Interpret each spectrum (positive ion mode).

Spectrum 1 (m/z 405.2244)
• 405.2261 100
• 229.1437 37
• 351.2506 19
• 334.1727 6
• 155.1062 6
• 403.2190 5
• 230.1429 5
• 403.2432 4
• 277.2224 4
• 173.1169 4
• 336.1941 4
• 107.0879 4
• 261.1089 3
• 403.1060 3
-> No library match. No confident formula. RT = 4.8 min

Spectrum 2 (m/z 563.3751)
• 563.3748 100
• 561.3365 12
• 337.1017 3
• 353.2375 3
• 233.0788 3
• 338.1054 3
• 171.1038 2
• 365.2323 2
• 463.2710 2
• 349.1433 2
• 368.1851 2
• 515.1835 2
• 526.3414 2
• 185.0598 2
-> Best ion formula, uncertain: C27H56NaO10+. Another ion of the same compound would help confirm this. RT = 4.6 min

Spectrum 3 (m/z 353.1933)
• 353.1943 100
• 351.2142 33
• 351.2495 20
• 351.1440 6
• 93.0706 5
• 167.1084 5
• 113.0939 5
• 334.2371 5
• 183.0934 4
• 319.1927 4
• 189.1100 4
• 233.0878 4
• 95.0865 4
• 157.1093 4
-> Best ion formula, uncertain: C17H30NaO6+. Another ion of the same compound would help confirm this. RT = 4.6 min

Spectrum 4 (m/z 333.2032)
• 149.0597 100 C9H9O2+ loss of C9H21NaO2
• 333.2047 73 precursor
• 331.1934 8
• 105.0340 6 C7H5O+
• 89.0630 4
• 321.1265 4
• 150.0589 4
• 81.0706 4
• 295.2219 3
• 93.0706 3
• 315.1693 3
• 121.1005 3
• 214.0196 3
• 213.0618 3
-> Best ion formula, uncertain: C18H30NaO4+. A better scan would help confirm this. (p = 0.81). RT = 4.8 min.
Candidates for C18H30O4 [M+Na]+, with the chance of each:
Auxin b, CCC(C)C1C=C(C(O)CC(=O)CC(=O)O)C(C(C)CC)C1 (0.10)
none of these (0.90)

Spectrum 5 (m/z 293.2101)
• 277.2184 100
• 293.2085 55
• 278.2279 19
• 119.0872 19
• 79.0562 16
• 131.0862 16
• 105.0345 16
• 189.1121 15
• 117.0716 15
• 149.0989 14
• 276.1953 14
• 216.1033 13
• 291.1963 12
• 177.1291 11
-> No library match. No confident formula. Low-mass fragments fit 131.0862 C10H11+. RT = 4.5 min

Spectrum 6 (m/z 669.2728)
• 669.2760 100 precursor
• 609.2566 36 C30H41O13+ loss of H5NaO2
• 227.1434 30 C16H19O+
• 353.1032 26 C20H17O6+
• 353.1904 25 C26H25O+
• 549.2314 23
• 337.1093 23 C11H22NaO10+
• 610.2538 15
• 337.1984 13 C17H30NaO5+
• 667.3076 12
• 369.1622 11
• 353.2257 11 C27H29+
• 119.0883 9
• 667.4155 9
-> Best ion formula, uncertain: C30H46NaO15+. (p = 0.59). RT = 4.6 min

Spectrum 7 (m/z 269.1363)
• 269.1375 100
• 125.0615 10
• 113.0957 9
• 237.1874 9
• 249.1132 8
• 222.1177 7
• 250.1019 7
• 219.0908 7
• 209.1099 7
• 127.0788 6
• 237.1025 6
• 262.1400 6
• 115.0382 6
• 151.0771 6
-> Best ion formula, uncertain: C12H22NaO5+. Another ion of the same compound would help confirm this. RT = 4.6 min

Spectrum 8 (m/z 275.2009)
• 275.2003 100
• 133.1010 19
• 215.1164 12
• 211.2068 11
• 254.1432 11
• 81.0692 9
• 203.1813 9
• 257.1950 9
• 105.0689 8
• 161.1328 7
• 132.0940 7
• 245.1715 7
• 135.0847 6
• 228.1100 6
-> Composition C18H27O2+; not identified further. RT = 4.7 min

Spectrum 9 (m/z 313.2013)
• 149.0596 100 C9H9O2+ loss of C8H20O3
• 279.1963 14
• 189.1114 13 C9H17O4+ loss of C8H12O
• 105.0339 10 C7H5O+
• 150.0642 8
• 293.2170 6
• 294.2154 6
• 171.0971 5
• 125.0946 5
• 109.1007 3
• 93.0718 3
• 153.0904 3
• 149.0161 3
• 151.1064 3
-> Best ion formula, uncertain: C17H29O5+. A better scan would help confirm this. (p = 0.84). RT = 4.6 min.
Candidates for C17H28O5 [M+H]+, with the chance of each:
Arteether, CCOC1OC2OC3(C)CCC4C(C)CCC(C1C)C24OO3 (0.19)
dimethyl 2-[(E)-6-cyclohexyloxyhex-4-enyl]propanedioate, COC(=O)C(CCCC=CCOC1CCCCC1)C(=O)OC (0.08)
none of these (0.73)

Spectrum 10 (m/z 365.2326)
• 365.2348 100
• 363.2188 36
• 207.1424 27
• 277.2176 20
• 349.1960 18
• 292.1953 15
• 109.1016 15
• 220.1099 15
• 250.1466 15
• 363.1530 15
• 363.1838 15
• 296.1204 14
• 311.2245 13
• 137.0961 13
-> Best ion formula, uncertain: C21H33O5+. RT = 4.8 min

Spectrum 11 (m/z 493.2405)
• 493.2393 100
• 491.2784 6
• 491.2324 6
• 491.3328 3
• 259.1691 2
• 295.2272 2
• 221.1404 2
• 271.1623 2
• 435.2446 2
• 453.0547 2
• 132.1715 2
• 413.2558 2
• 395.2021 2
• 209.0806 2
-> Best ion formula, uncertain: C24H38NaO9+. Another ion of the same compound would help confirm this. RT = 4.6 min

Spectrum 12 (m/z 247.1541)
• 89.0232 100 C3H5O3+ loss of C9H18O2
• 145.0856 27 C7H13O3+ loss of C5H10O2
• 173.0816 17 C8H13O4+ loss of C4H10O
• 107.0342 14 C3H7O4+ loss of C9H16O
• 191.0922 13 C8H15O5+ loss of C4H8
• 135.0291 12 C4H7O5+ loss of C8H16
• 192.0326 11
• 215.0248 10
• 155.0731 9
• 226.1258 8
• 204.7958 7
• 163.9829 7
• 134.0480 6
• 145.0522 6
-> Likely formula C12H22O5 ([M+H]+, ion C12H23O5+). A better scan would help confirm this. (p = 0.93). RT = 4.7 min.
Candidates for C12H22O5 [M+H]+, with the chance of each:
dibutyl (s)-malate, CCCCOC(=O)CC(O)C(=O)OCCCC (0.17)
butyl 2-(2-butoxy-2-oxoethoxy)acetate, CCCCOC(=O)COCC(=O)OCCCC (0.05)
none of these (0.78)

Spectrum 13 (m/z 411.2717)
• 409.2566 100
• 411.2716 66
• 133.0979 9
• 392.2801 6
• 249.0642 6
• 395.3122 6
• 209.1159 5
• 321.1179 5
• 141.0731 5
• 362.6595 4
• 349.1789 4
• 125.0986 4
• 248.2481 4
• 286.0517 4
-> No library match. No confident formula. RT = 4.8 min

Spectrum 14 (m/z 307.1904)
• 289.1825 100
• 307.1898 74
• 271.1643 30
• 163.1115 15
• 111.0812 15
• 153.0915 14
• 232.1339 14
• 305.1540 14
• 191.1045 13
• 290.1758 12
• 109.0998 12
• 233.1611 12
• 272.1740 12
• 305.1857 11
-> Composition C18H27O4+; not identified further. RT = 4.7 min

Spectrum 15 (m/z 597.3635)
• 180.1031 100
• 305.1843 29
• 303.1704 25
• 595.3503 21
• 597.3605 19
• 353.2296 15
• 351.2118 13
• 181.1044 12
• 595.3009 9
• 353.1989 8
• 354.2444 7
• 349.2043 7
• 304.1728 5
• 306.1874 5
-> Likely formula C33H48N4O6 ([M+H]+, ion C33H49N4O6+). RT = 4.7 min

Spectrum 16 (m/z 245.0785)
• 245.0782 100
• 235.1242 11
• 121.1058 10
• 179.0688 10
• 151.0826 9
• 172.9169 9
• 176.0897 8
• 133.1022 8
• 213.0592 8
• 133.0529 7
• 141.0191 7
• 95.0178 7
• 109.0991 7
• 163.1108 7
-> Best ion formula, uncertain: C12H14NaO4+. RT = 4.5 min

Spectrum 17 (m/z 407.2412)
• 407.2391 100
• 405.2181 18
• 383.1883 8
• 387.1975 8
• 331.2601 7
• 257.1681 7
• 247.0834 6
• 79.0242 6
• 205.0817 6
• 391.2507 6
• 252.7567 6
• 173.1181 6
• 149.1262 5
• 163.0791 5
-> Best ion formula, uncertain: C21H36NaO6+. A better scan would help confirm this. RT = 4.5 min

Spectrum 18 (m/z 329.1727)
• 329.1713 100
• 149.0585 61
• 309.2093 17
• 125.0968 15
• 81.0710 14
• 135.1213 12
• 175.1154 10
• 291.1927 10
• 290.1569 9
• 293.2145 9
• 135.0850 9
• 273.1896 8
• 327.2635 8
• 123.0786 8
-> Composition C18H26NaO4+; not identified further. Another ion of the same compound would help confirm this. RT = 4.7 min

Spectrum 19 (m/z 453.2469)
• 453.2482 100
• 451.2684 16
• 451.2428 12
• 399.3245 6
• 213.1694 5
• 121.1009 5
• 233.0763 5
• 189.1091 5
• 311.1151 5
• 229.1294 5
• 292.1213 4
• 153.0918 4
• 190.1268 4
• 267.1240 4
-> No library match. No confident formula. Low-mass fragments fit 121.1009 C9H13+. RT = 4.6 min

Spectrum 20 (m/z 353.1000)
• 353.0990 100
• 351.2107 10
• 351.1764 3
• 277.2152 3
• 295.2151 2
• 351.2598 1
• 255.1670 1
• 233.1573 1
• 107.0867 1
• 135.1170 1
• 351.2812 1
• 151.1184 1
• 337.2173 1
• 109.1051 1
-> Best ion formula, uncertain: C18H18NaO6+. RT = 4.5 min

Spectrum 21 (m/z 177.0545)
• 149.0230 100 C8H5O3+ loss of C2H4
• 177.0507 22
• 136.9326 9
• 149.1183 8
• 167.0383 7
• 121.0296 5
• 159.1170 5
• 132.1383 4
-> Composition C10H9O3+; not identified further. A better scan would help confirm this. (p = 0.98). RT = 4.5 min.
Candidates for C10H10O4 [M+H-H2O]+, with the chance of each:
Monoethyl phthalate, CCOC(=O)c1ccccc1C(=O)O (0.32)
none of these (0.68)

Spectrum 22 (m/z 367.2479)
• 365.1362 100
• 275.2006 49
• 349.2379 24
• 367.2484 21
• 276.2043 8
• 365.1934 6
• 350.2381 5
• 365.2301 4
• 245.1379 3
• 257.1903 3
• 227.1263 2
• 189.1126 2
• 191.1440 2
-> Best ion formula, uncertain: C21H35O5+. RT = 4.5 min

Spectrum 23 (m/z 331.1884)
• 149.0603 100 C9H9O2+ loss of C9H19NaO2
• 331.1852 22 precursor
• 329.2000 11
• 121.0279 10 C7H5O2+
• 105.0312 7 C5H6NaO+
• 277.2129 6
• 165.0558 5
• 311.2218 5
• 140.8268 5
• 119.0852 3
• 318.1282 3
• 301.1036 3
• 311.1617 3
• 237.0956 3
-> Best ion formula, uncertain: C18H28NaO4+. (p = 0.61). RT = 4.5 min

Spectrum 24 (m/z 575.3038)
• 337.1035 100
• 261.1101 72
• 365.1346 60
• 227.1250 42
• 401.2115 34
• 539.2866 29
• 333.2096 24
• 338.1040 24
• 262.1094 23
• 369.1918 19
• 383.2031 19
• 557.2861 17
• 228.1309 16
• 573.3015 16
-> Best ion formula, uncertain: C28H47O12+. A better scan would help confirm this. Much of the strong signal is not assigned to this ion. RT = 4.7 min

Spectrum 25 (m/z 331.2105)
• 149.0597 100 C9H9O2+ loss of C8H22O4
• 189.1111 26 C9H17O4+ loss of C8H14O2
• 105.0323 13
• 293.2077 11
• 125.0985 11
• 313.2040 10
• 150.0645 9
• 121.1001 6
• 97.1028 6
• 295.2242 6
• 153.0956 5
• 329.1708 5
• 123.0830 5
• 300.1674 5
-> Best ion formula, uncertain: C17H31O6+. A better scan would help confirm this. (p = 0.69). RT = 4.6 min

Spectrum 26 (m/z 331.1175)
• 149.0596 100 C9H9O2+ loss of C9H10O4
• 165.0522 19
• 121.0264 11
• 150.0638 10
• 293.2083 8
• 137.1325 7
• 296.2235 6
• 161.1321 5
• 175.0968 5
• 329.2493 5
• 276.2052 4
• 329.1718 4
• 111.0855 4
• 157.1224 4
-> Best ion formula, uncertain: C18H19O6+. (p = 0.61). RT = 4.5 min

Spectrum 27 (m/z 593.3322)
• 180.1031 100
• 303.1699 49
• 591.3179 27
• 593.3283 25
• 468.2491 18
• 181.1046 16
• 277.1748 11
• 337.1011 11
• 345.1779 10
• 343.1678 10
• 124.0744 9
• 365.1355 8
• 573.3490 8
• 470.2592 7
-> Likely formula C33H44N4O6 ([M+H]+, ion C33H45N4O6+). RT = 4.6 min

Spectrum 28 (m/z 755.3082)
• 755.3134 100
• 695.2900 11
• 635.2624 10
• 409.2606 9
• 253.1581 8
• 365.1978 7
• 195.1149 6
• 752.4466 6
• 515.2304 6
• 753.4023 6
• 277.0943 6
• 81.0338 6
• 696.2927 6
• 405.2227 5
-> Best ion formula, uncertain: C34H52NaO17+. A better scan would help confirm this. RT = 4.8 min

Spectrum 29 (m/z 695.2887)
• 695.2845 100 precursor
• 365.1368 37
• 381.1829 28
• 337.1041 22 C18H18NaO5+
• 379.2107 22
• 401.1617 18
• 575.2670 17
• 291.1949 16 C18H27O3+
• 383.1892 16 C16H31O10+
• 409.2383 15 C26H33O4+
• 293.2108 14 C18H29O3+
• 365.2337 14 C21H33O5+
• 635.2576 14
• 693.4147 14
-> Composition C32H48NaO15+; not identified further. A better scan would help confirm this. (p = 0.93). RT = 4.8 min

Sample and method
Source: Homo sapiens
Mass spectrometer: maXis
Study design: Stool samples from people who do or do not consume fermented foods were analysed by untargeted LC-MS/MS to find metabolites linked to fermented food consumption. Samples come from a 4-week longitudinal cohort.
This injection: material: feces
Project: Danone fermentation study
